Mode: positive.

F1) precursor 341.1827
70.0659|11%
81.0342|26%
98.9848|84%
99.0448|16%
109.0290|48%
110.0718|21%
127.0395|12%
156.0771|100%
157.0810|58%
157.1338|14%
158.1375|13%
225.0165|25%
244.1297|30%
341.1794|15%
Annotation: Low-mass fragments fit 156.0771 C6H10N3O2+, 110.0718 C5H8N3+, 109.0290 C6H5O2+, 99.0448 C5H7O2+, 81.0342 C5H5O+. Formula: undetermined. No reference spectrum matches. RT 3.0 min.

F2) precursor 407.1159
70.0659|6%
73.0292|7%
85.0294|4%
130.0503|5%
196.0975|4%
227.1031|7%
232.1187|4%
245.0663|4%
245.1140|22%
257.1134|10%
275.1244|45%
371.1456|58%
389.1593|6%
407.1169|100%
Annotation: Best ion formula, uncertain: C14H24NaO12+. Another ion of the same compound would help confirm this. RT 3.0 min.

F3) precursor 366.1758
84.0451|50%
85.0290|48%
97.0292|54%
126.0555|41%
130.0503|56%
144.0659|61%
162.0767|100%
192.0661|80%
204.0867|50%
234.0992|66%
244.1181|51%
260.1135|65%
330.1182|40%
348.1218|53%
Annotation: Low-mass fragments fit 162.0767 C6H12NO4+, 144.0659 C6H10NO3+, 130.0503 C5H8NO3+, 97.0292 C5H5O2+, 84.0451 C4H6NO+. Formula: undetermined. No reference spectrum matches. RT 3.0 min.

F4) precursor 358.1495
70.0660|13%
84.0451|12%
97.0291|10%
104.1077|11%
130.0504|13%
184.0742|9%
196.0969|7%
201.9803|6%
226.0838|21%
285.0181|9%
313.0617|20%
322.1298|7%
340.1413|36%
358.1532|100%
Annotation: Losses from the precursor: H2O to 340.1413, 2 H2O to 322.1298, C6H10O5 to 196.0969. Low-mass fragments fit 130.0504 C5H8NO3+, 104.1077 C5H14NO+, 97.0291 C5H5O2+, 84.0451 C4H6NO+. Formula: undetermined. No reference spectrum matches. RT 3.0 min.

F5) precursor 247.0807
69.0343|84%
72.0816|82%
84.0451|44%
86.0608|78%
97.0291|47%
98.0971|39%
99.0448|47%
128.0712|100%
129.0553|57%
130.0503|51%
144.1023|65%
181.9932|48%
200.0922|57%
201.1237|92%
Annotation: Low-mass fragments fit 129.0553 C6H9O3+, 128.0712 C6H10NO2+, 86.0608 C4H8NO+, 72.0816 C4H10N+, 69.0343 C4H5O+. Formula: undetermined. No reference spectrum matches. RT 2.9 min.

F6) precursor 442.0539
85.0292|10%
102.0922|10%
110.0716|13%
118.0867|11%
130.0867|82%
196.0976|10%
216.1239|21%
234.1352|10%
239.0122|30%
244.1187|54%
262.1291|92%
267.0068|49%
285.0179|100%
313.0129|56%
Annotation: Losses from the precursor: C5H7NO3 to 313.0129. Low-mass fragments fit 130.0867 C6H12NO2+, 118.0867 C5H12NO2+, 110.0716 C5H8N3+, 102.0922 C5H12NO+, 85.0292 C4H5O2+. Formula: undetermined. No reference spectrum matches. RT 3.0 min.

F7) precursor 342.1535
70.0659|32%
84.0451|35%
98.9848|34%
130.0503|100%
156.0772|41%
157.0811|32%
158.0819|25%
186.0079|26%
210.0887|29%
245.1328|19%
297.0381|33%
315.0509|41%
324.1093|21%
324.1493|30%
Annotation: Fragment formulas: 130.0503 C5H8NO3+, 84.0451 C4H6NO+. Best ion formula, uncertain: C16H24NO7+. RT 3.0 min.

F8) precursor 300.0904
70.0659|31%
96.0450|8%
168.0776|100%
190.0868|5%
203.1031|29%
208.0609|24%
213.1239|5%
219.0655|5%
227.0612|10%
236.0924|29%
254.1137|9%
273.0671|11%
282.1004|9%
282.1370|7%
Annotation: Low-mass fragments fit 96.0450 C5H6NO+, 70.0659 C4H8N+. Formula: undetermined. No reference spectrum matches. RT 2.9 min.

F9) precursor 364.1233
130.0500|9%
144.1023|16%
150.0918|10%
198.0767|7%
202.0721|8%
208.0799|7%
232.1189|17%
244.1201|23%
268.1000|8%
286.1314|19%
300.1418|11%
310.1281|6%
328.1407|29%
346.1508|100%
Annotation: Best ion formula, uncertain: C14H22NO10+. This scan alone may not settle the call. RT 3.0 min.

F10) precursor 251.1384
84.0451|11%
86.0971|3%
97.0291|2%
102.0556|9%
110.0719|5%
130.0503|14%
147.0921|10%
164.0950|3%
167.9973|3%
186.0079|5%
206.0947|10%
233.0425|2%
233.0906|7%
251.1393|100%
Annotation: Low-mass fragments fit 147.0921 C9H11N2+, 130.0503 C5H8NO3+, 102.0556 C4H8NO2+, 86.0971 C5H12N+, 84.0451 C4H6NO+. Candidate ion formulas, none certain: C13H19N2O3+ (score 0.21, explains 54%). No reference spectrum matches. RT 3.0 min.

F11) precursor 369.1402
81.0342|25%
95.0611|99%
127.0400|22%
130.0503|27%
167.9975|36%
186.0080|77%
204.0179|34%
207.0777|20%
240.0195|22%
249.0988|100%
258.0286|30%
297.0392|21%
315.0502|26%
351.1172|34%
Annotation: Best ion formula, uncertain: C15H21N4O7+. Another ion of the same compound would help confirm this. RT 2.9 min.

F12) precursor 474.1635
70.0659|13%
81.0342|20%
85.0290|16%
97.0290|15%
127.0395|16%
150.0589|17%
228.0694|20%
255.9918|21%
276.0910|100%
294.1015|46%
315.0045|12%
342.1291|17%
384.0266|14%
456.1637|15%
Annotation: Losses from the precursor: C6H12O6 to 294.1015, C12H20O10 to 150.0589. Assigned ions: 294.1015 C11H20NO6S+, 276.0910 C11H18NO5S+, 255.9918 C9H6NO6S+, 228.0694 C10H14NO3S+, 150.0589 C5H12NO2S+, 81.0342 C5H5O+. Ion C17H32NO12S+, likely [M+H]+ of C17H31NO12S; structure open. RT 3.0 min.

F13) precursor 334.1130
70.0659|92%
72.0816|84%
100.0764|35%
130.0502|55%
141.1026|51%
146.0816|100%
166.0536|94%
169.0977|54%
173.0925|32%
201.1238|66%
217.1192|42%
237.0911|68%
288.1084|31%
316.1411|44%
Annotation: Losses from the precursor: CH2O2 to 288.1084. Best ion formula, uncertain: C13H20NO9+. Another ion of the same compound would help confirm this. RT 3.0 min.

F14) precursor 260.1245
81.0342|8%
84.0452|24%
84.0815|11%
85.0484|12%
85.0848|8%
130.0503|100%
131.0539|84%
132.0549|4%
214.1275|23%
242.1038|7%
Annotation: Low-mass fragments fit 130.0503 C5H8NO3+, 84.0815 C5H10N+, 84.0452 C4H6NO+, 81.0342 C5H5O+. Formula: undetermined. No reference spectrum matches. RT 3.0 min.

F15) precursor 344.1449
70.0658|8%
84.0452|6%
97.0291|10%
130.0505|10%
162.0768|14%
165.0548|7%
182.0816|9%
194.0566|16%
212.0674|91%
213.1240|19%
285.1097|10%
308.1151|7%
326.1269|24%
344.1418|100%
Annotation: Candidate ion formulas, none certain: C14H22N3O7+ (score 0.90, explains 82%). Top candidate: [M+H]+ of C14H21N3O7. If C14H22N3O7+: assigned ions: 285.1097 C12H17N2O6+, 213.1240 C10H17N2O3+, 212.0674 C8H10N3O4+, 194.0566 C8H8N3O3+, 162.0768 C6H12NO4+, 130.0505 C5H8NO3+. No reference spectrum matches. RT 3.0 min.

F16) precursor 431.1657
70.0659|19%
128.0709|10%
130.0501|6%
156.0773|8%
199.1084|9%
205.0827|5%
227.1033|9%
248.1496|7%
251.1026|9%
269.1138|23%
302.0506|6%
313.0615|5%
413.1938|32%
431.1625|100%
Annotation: Losses from the precursor: C6H10O5 to 269.1138, C6H12O6 to 251.1026. Low-mass fragments fit 156.0773 C6H10N3O2+, 130.0501 C5H8NO3+, 128.0709 C6H10NO2+, 70.0659 C4H8N+. Formula: undetermined. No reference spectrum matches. RT 3.0 min.

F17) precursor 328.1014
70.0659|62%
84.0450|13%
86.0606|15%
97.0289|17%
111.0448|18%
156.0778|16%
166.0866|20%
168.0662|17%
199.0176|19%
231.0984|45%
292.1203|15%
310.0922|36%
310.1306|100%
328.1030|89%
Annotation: Losses from the precursor: H2O to 310.0922. Low-mass fragments fit 168.0662 C8H10NO3+, 156.0778 C6H10N3O2+, 111.0448 C6H7O2+, 97.0289 C5H5O2+, 70.0659 C4H8N+. Formula: undetermined. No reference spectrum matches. RT 3.0 min.

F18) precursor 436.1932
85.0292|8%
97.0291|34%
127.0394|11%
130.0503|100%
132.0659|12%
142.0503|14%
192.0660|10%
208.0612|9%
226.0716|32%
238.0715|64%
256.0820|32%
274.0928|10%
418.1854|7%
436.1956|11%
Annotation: Fragment formulas: 238.0715 C11H12NO5+, 130.0503 C5H8NO3+, 97.0291 C5H5O2+. Best ion formula, uncertain: C17H30N3O10+. RT 2.9 min.

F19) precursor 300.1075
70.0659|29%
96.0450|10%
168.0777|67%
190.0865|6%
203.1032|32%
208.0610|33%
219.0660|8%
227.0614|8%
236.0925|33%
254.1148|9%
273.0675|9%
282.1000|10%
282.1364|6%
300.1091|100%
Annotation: Losses from the precursor: CH2O2 + H2O to 236.0925. Best ion formula, uncertain: C13H18NO7+. Possibly formed in the source. RT 3.0 min.

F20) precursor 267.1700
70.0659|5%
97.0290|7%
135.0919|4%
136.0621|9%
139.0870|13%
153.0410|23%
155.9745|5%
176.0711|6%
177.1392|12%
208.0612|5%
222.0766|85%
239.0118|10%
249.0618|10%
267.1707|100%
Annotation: Low-mass fragments fit 139.0870 C7H11N2O+, 135.0919 C8H11N2+, 97.0290 C5H5O2+, 70.0659 C4H8N+. Formula: undetermined. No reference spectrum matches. RT 2.9 min.

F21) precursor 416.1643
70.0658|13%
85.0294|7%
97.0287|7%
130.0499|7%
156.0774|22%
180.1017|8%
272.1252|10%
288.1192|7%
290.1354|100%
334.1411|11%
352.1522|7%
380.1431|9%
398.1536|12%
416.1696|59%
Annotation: Fragments: 290.1354 C11H20N3O6+, 156.0774 C6H10N3O2+. Best ion formula, uncertain: C17H26N3O9+. RT 3.0 min.

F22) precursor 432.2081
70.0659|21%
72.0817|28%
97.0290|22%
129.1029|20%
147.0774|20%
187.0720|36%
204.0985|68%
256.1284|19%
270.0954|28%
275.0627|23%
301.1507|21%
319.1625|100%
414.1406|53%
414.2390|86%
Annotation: Best ion formula, uncertain: C17H30N5O8+. This spectrum alone may not be enough to confirm it. RT 2.9 min.

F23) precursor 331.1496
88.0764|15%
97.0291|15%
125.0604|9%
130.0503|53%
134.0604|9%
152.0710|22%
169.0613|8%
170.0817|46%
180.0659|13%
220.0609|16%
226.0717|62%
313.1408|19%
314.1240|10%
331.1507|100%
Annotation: Losses from the precursor: NH3 to 314.1240, H2O to 313.1408. Ion formula C14H23N2O7+; adduct and structure open. This scan alone may not settle the call. RT 3.0 min.

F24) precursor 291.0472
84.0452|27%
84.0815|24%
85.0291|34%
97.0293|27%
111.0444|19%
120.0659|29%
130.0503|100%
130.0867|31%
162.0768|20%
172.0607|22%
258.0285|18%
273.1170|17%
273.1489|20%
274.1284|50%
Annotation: Low-mass fragments fit 130.0503 C5H8NO3+, 97.0293 C5H5O2+, 85.0291 C4H5O2+, 84.0815 C5H10N+, 84.0452 C4H6NO+. Formula: undetermined. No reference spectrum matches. RT 3.0 min.

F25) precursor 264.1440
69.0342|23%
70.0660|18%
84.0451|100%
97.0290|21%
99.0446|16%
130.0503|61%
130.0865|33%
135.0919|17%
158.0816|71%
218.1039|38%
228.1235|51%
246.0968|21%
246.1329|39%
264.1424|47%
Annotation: Losses from the precursor: 2 H2O to 228.1235, C2H6O to 218.1039. Assigned ions: 158.0816 C7H12NO3+, 84.0451 C4H6NO+. Ion C11H22NO6+, likely [M+H]+ of C11H21NO6; structure open. RT 3.0 min.

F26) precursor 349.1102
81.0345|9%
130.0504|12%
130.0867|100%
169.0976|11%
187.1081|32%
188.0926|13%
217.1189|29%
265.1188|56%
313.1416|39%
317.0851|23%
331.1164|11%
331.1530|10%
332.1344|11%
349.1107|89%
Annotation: Losses from the precursor: CH4O to 317.0851. Low-mass fragments fit 130.0867 C6H12NO2+, 130.0504 C5H8NO3+. Formula: undetermined. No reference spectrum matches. RT 3.0 min.

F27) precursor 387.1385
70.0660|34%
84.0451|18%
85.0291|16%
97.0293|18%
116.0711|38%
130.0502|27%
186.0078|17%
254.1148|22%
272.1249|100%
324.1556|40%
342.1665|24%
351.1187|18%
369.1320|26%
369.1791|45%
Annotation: Losses from the precursor: 2 H2O to 351.1187. Low-mass fragments fit 130.0502 C5H8NO3+, 116.0711 C5H10NO2+, 97.0293 C5H5O2+, 85.0291 C4H5O2+, 84.0451 C4H6NO+. Formula: undetermined. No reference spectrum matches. RT 2.9 min.

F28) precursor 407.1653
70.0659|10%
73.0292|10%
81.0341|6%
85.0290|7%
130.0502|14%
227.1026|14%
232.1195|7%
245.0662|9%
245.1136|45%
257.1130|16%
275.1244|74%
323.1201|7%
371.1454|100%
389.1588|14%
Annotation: Losses from the precursor: 2 H2O to 371.1454, C5H8O4 to 275.1244, C6H10O5 to 245.1136, C6H12O6 to 227.1026. Fragments: 371.1454 C16H23N2O8+, 275.1244 C11H19N2O6+. Ion C16H27N2O10+, likely [M+H]+ of C16H26N2O10; structure open. RT 2.9 min.

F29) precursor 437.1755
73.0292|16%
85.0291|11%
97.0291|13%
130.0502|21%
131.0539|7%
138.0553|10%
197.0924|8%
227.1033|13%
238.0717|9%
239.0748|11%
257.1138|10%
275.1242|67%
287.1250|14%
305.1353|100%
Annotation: Losses from the precursor: C5H8O4 to 305.1353, C6H10O5 to 275.1242, C6H12O6 to 257.1138. Fragments: 305.1353 C12H21N2O7+, 275.1242 C11H19N2O6+, 130.0502 C5H8NO3+. Ion C17H29N2O11+, likely [M+H]+ of C17H28N2O11; structure open. RT 3.0 min.

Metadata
Source given for the study: cereal vinegar sediment (food)
Acquired on: Q Exactive HF-X
Preparation in this study: 100 mg sediment extracted with 80% methanol containing 2-chlorophenylalanine, bead grinding, ultrasonication, centrifugation, 0.22 um filtration. Vanquish UHPLC, HSS T3 column, Q Exactive HF-X, positive mode, DDA HCD.
Sample metadata: material: cereal vinegar sediment; extract: 80% methanol; method: positive mode, HSS T3, Q Exactive HF-X
Data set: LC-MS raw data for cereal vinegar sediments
Tags: cereal vinegar sediment, LC-MS
